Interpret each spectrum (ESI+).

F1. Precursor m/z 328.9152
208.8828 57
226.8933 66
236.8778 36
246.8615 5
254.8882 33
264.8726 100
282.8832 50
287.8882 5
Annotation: Reads as inorganic or metal-containing ion. Confidence 0.80. Observed at 9.8 min.

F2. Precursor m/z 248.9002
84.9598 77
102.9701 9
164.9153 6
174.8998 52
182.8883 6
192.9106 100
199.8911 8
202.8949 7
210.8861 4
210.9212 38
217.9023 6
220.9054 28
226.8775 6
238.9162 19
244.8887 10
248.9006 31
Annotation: Reads as inorganic or metal-containing ion. Confidence 0.80. Observed at 9.8 min.

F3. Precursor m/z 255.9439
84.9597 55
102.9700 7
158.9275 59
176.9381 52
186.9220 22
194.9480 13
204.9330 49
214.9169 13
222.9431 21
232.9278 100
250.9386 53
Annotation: Reads as inorganic or metal-containing ion. Confidence 0.80. Observed at 9.8 min.

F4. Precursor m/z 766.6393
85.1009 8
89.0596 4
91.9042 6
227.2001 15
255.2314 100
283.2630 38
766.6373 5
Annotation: Tentative composition C42H88NO10+. Confidence 0.66. Observed at 9.5 min.
Peak formulas, by exact mass: 766.6373 = precursor | 283.2630 = C18H35O2+ | 255.2314 = C16H31O2+ | 227.2001 = C14H27O2+ | 85.1009 = C6H13+
Structure candidates for C42H84O10 [M+NH4]+, most likely first: CCCCCCCCCCCCCC(=O)OCCOCCOCCOCCOCCOCCOCCOCCOCCCCCCCCCCCC (in silico) 0.14 | CCCCCCCCCCCCCCOCCOCCOCCOCCOCCOCCOCCOCCOC(=O)CCCCCCCCCCC (in silico) 0.03 | other 0.83

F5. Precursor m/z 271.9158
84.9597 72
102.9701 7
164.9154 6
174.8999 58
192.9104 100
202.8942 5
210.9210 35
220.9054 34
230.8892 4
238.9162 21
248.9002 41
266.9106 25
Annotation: Reads as inorganic or metal-containing ion. Confidence 0.80. Observed at 9.8 min.

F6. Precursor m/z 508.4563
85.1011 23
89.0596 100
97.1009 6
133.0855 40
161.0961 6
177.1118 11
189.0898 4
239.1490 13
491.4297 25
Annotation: [M+NH4]+ of C28H58O6; a weak lead is 2-[2-[2-[2-(2-octadecoxyethoxy)ethoxy]ethoxy]ethoxy]ethanol, CCCCCCCCCCCCCCCCCCOCCOCCOCCOCCOCCO or something close to it. Likely class: Organooxygen compounds. Confidence 0.59. Observed at 8.4 min.
Peak formulas, by exact mass: 491.4297 = C28H59O6+ | 239.1490 = C10H23O6+ | 161.0961 = C11H13O+ | 97.1009 = C7H13+ | 85.1011 = C6H13+
Structure candidates for C28H58O6 [M+NH4]+, most likely first: 2-[2-[2-[2-(2-octadecoxyethoxy)ethoxy]ethoxy]ethoxy]ethanol, CCCCCCCCCCCCCCCCCCOCCOCCOCCOCCOCCO 0.59 | other 0.41

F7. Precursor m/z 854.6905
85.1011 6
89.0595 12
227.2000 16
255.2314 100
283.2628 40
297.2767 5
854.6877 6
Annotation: Ion C46H96NO12+, likely [M+NH4]+ of C46H92O12; structure open. Likely class: Fatty Acyls. Confidence 0.87. Observed at 9.4 min.
Peak formulas, by exact mass: 854.6877 = precursor | 283.2628 = C18H35O2+ | 255.2314 = C16H31O2+ | 227.2000 = C14H27O2+ | 85.1011 = C6H13+
Structure candidates for C46H92O12 [M+NH4]+, most likely first: CCCCCCCCCCCCCC(=O)OCCOCCOCCOCCOCCOCCOCCOCCOCCOCCOCCCCCCCCCCCC (in silico) 0.15 | CCCCCCCCCCCCCCOCCOCCOCCOCCOCCOCCOCCOCCOCCOCCOC(=O)CCCCCCCCCCC (in silico) 0.06 | other 0.79

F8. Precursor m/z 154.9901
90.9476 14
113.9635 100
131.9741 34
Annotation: Reads as inorganic or metal-containing ion. Confidence 0.80. Observed at 9.8 min.

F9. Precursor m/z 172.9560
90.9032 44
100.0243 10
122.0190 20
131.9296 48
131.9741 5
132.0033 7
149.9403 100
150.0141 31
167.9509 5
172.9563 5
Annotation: Reads as inorganic or metal-containing ion. Confidence 0.80. Observed at 9.8 min.

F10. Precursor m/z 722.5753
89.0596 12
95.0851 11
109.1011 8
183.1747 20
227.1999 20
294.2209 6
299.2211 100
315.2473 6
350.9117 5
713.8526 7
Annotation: Tentative formulas, best first: C39H80NO10+ (score 0.17, explains 70%). Low-mass fragments fit 109.1011 C8H13+, 95.0851 C7H11+, 89.0596 C4H9O2+. Observed at 9.1 min.

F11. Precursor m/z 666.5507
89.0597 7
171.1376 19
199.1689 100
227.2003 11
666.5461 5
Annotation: Tentative formulas, best first: C36H76NO9+ (score 0.86, explains 83%). Top candidate: [M+NH4]+ of C36H72O9. Assuming C36H76NO9+: main product ions: 227.2003 C14H27O2+, 199.1689 C12H23O2+, 171.1376 C10H19O2+. Observed at 8.8 min.

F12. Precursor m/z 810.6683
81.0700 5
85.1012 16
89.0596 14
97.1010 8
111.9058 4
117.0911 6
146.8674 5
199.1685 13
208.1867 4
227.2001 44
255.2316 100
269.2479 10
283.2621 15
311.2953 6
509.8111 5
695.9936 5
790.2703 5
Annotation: Ion C44H92NO11+, likely [M+NH4]+ of C44H88O11; structure open. This scan alone may not settle the call. Confidence 0.72. Observed at 9.5 min.
Peak formulas, by exact mass: 283.2621 = C18H35O2+ | 269.2479 = C17H33O2+ | 255.2316 = C16H31O2+ | 227.2001 = C14H27O2+ | 199.1685 = C12H23O2+ | 117.0911 = C6H13O2+ | 97.1010 = C7H13+ | 85.1012 = C6H13+ | 81.0700 = C6H9+
Structure candidates for C44H88O11 [M+NH4]+, most likely first: CCCCCCCCCCCCCC(=O)OCCOCCOCCOCCOCCOCCOCCOCCOCCOCCCCCCCCCCCC (in silico) 0.10 | CCCCCCCCCCCCCCOCCOCCOCCOCCOCCOCCOCCOCCOCCOC(=O)CCCCCCCCCCC (in silico) 0.05 | other 0.85

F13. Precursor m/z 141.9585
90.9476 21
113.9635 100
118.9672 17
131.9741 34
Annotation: Reads as inorganic or metal-containing ion. Confidence 0.80. Observed at 9.8 min.

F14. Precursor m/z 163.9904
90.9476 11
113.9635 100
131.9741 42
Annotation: Reads as inorganic or metal-containing ion. Confidence 0.80. Observed at 9.8 min.

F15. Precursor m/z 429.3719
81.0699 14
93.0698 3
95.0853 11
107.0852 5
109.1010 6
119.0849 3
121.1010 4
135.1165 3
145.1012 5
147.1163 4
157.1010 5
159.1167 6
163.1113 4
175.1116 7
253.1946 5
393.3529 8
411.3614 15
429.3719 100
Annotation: [M+H]+ of C29H48O2; a weak lead is CCC(CCC(C)C1CCC2C3C(=O)C=C4CC(O)CCC4(C)C3CCC12C)C(C)C or something close to it. Likely class: Steroids and steroid derivatives. Confidence 0.50. Observed at 8.5 min.
Peak formulas, by exact mass: 429.3719 = precursor | 411.3614 = C29H47O+ | 175.1116 = C12H15O+ | 163.1113 = C11H15O+ | 159.1167 = C12H15+ | 157.1010 = C12H13+ | 147.1163 = C11H15+ | 145.1012 = C11H13+ | 135.1165 = C10H15+ | 121.1010 = C9H13+ | 119.0849 = C9H11+ | 109.1010 = C8H13+ | 107.0852 = C8H11+ | 95.0853 = C7H11+ | 93.0698 = C7H9+ | 81.0699 = C6H9+
Structure candidates for C29H48O2 [M+H]+, most likely first: CCC(CCC(C)C1CCC2C3C(=O)C=C4CC(O)CCC4(C)C3CCC12C)C(C)C 0.24 | 6alpha-hydroxystigmast-4-en-3-one, CCC(CCC(C)C1CCC2C3CC(O)C4=CC(=O)CCC4(C)C3CCC12C)C(C)C 0.10 | CCC(CCC(C)C1CCC2C3C(C=O)=C4CC(O)CCC4(C)C3CCC12C)C(C)C 0.05 | other 0.61

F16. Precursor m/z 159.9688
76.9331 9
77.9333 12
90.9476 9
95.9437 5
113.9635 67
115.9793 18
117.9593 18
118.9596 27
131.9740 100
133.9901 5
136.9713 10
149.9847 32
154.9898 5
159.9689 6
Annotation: Reads as inorganic or metal-containing ion. Confidence 0.80. Observed at 9.8 min.

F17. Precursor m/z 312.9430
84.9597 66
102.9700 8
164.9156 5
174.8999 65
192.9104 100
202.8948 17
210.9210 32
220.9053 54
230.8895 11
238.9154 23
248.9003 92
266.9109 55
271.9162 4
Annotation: Reads as inorganic or metal-containing ion. Confidence 0.80. Observed at 9.8 min.

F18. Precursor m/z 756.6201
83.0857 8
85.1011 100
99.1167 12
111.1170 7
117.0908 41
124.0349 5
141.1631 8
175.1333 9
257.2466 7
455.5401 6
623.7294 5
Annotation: Ion C40H86NO11+, likely [M+NH4]+ of C40H82O11; structure open. This scan alone may not settle the call. Confidence 0.73. Observed at 8.6 min.
Peak formulas, by exact mass: 257.2466 = C16H33O2+ | 175.1333 = C9H19O3+ | 141.1631 = C10H21+ | 117.0908 = C6H13O2+ | 111.1170 = C8H15+ | 99.1167 = C7H15+ | 85.1011 = C6H13+ | 83.0857 = C6H11+

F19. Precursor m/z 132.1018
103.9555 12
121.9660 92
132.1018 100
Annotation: Ion formula C6H14NO2+; adduct and structure open. Some main peaks are unassigned, so the spectrum may be mixed. Observed at 9.7 min.

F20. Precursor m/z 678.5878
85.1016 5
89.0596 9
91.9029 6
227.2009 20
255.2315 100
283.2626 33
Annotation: Tentative formulas, best first: C38H80NO8+ (score 0.76, explains 74%). Assuming C38H80NO8+: main product ions: 283.2626 C18H35O2+, 255.2315 C16H31O2+, 227.2009 C14H27O2+, 85.1016 C6H13+. Observed at 9.6 min.

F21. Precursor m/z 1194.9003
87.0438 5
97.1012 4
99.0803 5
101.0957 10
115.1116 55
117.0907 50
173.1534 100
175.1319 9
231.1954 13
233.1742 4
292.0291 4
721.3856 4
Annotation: Low-mass fragments fit 173.1534 C10H21O2+, 117.0907 C6H13O2+, 115.1116 C7H15O+, 101.0957 C6H13O+, 99.0803 C6H11O+. Observed at 8.7 min.

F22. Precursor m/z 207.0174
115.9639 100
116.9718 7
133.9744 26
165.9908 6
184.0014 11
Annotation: Reads as inorganic or metal-containing ion. This scan alone may not settle the call. Confidence 0.78. Observed at 9.8 min.

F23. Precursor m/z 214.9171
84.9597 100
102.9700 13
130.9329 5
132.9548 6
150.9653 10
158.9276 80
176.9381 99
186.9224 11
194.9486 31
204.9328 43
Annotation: Reads as inorganic or metal-containing ion. Confidence 0.80. Observed at 9.8 min.

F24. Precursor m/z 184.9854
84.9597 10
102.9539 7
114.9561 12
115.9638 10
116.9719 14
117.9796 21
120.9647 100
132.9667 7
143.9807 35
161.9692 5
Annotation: Reads as inorganic or metal-containing ion. This scan alone may not settle the call. Confidence 0.78. Observed at 9.7 min.

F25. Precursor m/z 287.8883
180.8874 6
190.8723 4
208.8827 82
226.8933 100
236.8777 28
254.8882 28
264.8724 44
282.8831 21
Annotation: Reads as inorganic or metal-containing ion. Confidence 0.80. Observed at 9.8 min.

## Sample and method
Organism listed for the study: Homo sapiens
Mass spectrometer: Q Exactive
Preparation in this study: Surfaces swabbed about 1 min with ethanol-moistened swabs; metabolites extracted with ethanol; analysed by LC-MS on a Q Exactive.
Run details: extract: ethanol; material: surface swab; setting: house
Project: Homechem LCMS data
